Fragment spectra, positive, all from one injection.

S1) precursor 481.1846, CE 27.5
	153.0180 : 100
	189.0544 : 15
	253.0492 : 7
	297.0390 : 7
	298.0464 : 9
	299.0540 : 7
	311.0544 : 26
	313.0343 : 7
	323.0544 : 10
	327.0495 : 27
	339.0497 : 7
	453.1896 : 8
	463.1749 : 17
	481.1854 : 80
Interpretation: Mass differences fit H2O to 463.1749. Candidate ion formulas, none certain: C19H33N2O10S+, score 0.35.

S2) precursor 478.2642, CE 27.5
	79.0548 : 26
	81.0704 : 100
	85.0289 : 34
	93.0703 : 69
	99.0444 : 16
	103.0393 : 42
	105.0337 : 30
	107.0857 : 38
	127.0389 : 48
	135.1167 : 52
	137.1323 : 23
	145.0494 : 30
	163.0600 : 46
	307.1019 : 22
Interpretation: Main product ions: 163.0600 C6H11O5+, 135.1167 C10H15+, 127.0389 C6H7O3+, 103.0393 C4H7O3+, 93.0703 C7H9+, 81.0704 C6H9+. [M+NH4]+ of C22H36O10; a weak lead is C=CC(C)(CCC=C(C)C)OC1OC(COC(=O)CC(C)(O)CC(=O)O)C(O)C(O)C1O or something close to it.
Possible structures for C22H36O10 [M+NH4]+ (probability): 0.22 C=CC(C)(CCC=C(C)C)OC1OC(COC(=O)CC(C)(O)CC(=O)O)C(O)C(O)C1O; 0.78 none of these

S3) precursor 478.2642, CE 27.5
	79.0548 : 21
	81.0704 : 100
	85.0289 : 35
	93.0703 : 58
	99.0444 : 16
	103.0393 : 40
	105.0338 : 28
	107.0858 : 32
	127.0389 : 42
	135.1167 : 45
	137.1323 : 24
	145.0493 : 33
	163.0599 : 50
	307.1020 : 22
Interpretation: Fragments: 163.0599 C6H11O5+, 135.1167 C10H15+, 127.0389 C6H7O3+, 103.0393 C4H7O3+, 93.0703 C7H9+, 81.0704 C6H9+. [M+NH4]+ of C22H36O10; a weak lead is C=CC(C)(CCC=C(C)C)OC1OC(COC(=O)CC(C)(O)CC(=O)O)C(O)C(O)C1O or something close to it.
Possible structures for C22H36O10 [M+NH4]+ (probability): 0.22 C=CC(C)(CCC=C(C)C)OC1OC(COC(=O)CC(C)(O)CC(=O)O)C(O)C(O)C1O; 0.78 none of these

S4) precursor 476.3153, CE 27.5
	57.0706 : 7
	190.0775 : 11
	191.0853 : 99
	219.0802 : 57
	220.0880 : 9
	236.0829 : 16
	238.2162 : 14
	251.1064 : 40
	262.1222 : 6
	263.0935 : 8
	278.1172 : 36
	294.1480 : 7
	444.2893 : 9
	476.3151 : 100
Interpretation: Main product ions: 444.2893 C30H38NO2+, 278.1172 C18H16NO2+, 251.1064 C17H15O2+, 238.2162 C15H28NO+, 219.0802 C16H11O+, 191.0853 C15H11+. Tentative composition C31H42NO3+.

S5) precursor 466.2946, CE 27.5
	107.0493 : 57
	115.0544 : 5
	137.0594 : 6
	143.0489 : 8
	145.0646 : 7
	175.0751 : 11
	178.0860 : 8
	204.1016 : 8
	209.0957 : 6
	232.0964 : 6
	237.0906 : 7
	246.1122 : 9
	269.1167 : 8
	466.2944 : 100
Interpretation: Main product ions: 269.1167 C17H17O3+, 246.1122 C14H16NO3+, 204.1016 C12H14NO2+, 178.0860 C10H12NO2+, 175.0751 C11H11O2+, 107.0493 C7H7O+. Ion C29H40NO4+, likely [M+H]+ of C29H39NO4; structure open.

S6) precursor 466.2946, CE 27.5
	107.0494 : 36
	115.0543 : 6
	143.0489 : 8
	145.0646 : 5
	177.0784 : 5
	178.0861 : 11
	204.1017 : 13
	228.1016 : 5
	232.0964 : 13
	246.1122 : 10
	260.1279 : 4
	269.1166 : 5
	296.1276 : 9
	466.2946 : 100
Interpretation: Fragments: 232.0964 C13H14NO3+, 204.1017 C12H14NO2+, 107.0494 C7H7O+. Ion C29H40NO4+, likely [M+H]+ of C29H39NO4; structure open.

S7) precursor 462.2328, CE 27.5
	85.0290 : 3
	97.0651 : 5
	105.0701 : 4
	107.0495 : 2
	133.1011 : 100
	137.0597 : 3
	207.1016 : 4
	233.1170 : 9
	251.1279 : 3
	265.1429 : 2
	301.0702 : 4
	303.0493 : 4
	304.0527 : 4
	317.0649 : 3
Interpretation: Peaks explained: 233.1170 C14H17O3+, 133.1011 C10H13+, 97.0651 C6H9O+. [M+NH4]+ of C21H32O10; a weak lead is CC(C)c1ccc(COC2OC(COC3OCC(O)C(O)C3O)C(O)C(O)C2O)cc1 or something close to it.
Possible structures for C21H32O10 [M+NH4]+ (probability): 0.18 CC(C)c1ccc(COC2OC(COC3OCC(O)C(O)C3O)C(O)C(O)C2O)cc1; 0.82 none of these

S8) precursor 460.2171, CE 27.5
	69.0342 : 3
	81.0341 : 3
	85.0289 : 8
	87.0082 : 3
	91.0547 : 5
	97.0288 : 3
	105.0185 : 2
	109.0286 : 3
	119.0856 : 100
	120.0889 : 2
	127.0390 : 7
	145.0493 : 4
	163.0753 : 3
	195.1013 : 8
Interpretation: Assigned ions: 195.1013 C11H15O3+, 127.0390 C6H7O3+, 119.0856 C9H11+, 85.0289 C4H5O2+. Tentative composition C21H34NO10+.

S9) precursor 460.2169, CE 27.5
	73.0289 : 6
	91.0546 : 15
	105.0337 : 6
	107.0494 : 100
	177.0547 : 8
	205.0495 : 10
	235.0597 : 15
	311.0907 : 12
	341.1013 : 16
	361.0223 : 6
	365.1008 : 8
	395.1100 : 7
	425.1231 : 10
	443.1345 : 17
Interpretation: Peaks explained: 107.0494 C7H7O+, 91.0546 C7H7+. Tentative composition C21H34NO10+.

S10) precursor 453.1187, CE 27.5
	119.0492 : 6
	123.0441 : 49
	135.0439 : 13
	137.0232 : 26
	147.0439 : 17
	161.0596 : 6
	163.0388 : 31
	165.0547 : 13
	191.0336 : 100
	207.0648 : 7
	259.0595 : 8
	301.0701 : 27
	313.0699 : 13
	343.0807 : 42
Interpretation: Tentatively Cinchonain-Ib, O=C1CC(c2ccc(O)c(O)c2)c2c(cc(O)c3c2OC(c2ccc(O)c(O)c2)C(O)C3)O1 (C24H20O9, [M+H]+).
Possible structures for C24H20O9 [M+H]+ (probability): 0.67 Cinchonain-Ib, O=C1CC(c2ccc(O)c(O)c2)c2c(cc(O)c3c2OC(c2ccc(O)c(O)c2)C(O)C3)O1; 0.05 cinchonain Id, O=C1CC(c2ccc(O)c(O)c2)c2c(O)cc3c(c2O1)CC(O)C(c1ccc(O)c(O)c1)O3; 0.04 O=C1CC(c2ccc(O)c(O)c2)c2c(cc3c(c2O)CC(O)C(c2ccc(O)c(O)c2)O3)O1; 0.24 none of these

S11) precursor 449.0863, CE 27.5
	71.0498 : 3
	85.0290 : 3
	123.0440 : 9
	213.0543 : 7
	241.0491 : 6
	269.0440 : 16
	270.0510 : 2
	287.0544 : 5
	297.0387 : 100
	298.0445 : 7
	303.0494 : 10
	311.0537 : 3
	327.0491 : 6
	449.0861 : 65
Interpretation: Main product ions: 297.0387 C16H9O6+, 269.0440 C15H9O5+. [M+H]+ of C24H16O9, probably Mururin A, O=c1cc2oc3cc4c(c5oc(O)cc(c2cc1O)c35)CC(O)C(c1ccc(O)c(O)c1)O4. Class: Flavonoids.
Possible structures for C24H16O9 [M+H]+ (probability): 0.76 Mururin A, O=c1cc2oc3cc4c(c5oc(O)cc(c2cc1O)c35)CC(O)C(c1ccc(O)c(O)c1)O4; 0.24 none of these

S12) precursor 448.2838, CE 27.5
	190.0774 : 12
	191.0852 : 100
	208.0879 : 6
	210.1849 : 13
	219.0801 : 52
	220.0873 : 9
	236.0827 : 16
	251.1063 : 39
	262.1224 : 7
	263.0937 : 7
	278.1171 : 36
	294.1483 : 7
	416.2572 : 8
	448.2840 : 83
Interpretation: Candidate ion formulas, none certain: C29H38NO3+, score 0.86. The first would be C29H37NO3 as [M+H]+. Under C29H38NO3+: fragment formulas: 278.1171 C18H16NO2+, 251.1063 C17H15O2+, 219.0801 C16H11O+, 191.0852 C15H11+.

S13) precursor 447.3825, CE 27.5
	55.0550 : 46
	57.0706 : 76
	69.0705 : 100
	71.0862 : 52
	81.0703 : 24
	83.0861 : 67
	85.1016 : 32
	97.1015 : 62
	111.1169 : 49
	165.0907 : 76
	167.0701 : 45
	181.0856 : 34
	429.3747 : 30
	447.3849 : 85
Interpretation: Main product ions: 165.0907 C10H13O2+, 97.1015 C7H13+, 83.0861 C6H11+, 71.0862 C5H11+, 69.0705 C5H9+, 57.0706 C4H9+. Ion C29H51O3+, likely [M+H]+ of C29H50O3; structure open.
Possible structures for C29H50O3 [M+H]+ (probability): 0.30 Tocopherylquinone, CC1=C(C)C(=O)C(CCC(C)(O)CCCC(C)CCCC(C)CCCC(C)C)=C(C)C1=O; 0.16 Cc1c(O)c(C)c2c(c1CO)OC(C)(CCCC(C)CCCC(C)CCCC(C)C)CC2; 0.10 CC1=C(C)C2(O)OC(C)(CCCC(C)CCCC(C)CCCC(C)C)CCC2=C(C)C1=O; 0.07 CC1=C(C)C2=C(CCC(C)(CCCC(C)CCCC(C)CCCC(C)C)O2)C(C)(O)C1=O; 0.06 Cc1c(C)c2c(c(C)c1OO)CCC(C)(CCCC(C)CCCC(C)CCCC(C)C)O2; 0.31 none of these

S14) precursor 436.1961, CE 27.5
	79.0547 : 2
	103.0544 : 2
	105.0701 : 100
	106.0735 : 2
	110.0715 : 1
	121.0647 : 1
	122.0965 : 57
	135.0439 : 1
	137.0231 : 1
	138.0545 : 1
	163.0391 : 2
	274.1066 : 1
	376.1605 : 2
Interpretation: Fragments with one fitting formula: 122.0965 C8H12N+, 105.0701 C8H9+. Candidate ion formulas, none certain: C22H30NO8+, score 0.88. The first would be C22H26O8 as [M+NH4]+.

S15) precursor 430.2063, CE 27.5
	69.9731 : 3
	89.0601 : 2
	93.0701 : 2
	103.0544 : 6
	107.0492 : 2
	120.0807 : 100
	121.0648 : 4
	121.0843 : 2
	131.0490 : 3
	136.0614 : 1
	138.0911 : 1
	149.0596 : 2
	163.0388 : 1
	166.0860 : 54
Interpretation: Candidate ion formulas, none certain: C20H32NO9+, score 0.87. The first would be C20H28O9 as [M+NH4]+. Under C20H32NO9+: assigned ions: 166.0860 C9H12NO2+, 121.0648 C8H9O+, 103.0544 C8H7+.

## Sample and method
Study organism: Houttuynia cordata
MS platform: Q Exactive
Data set: Reference metabolome of Houttuynia cordata, several tissues, redundant spectra removed
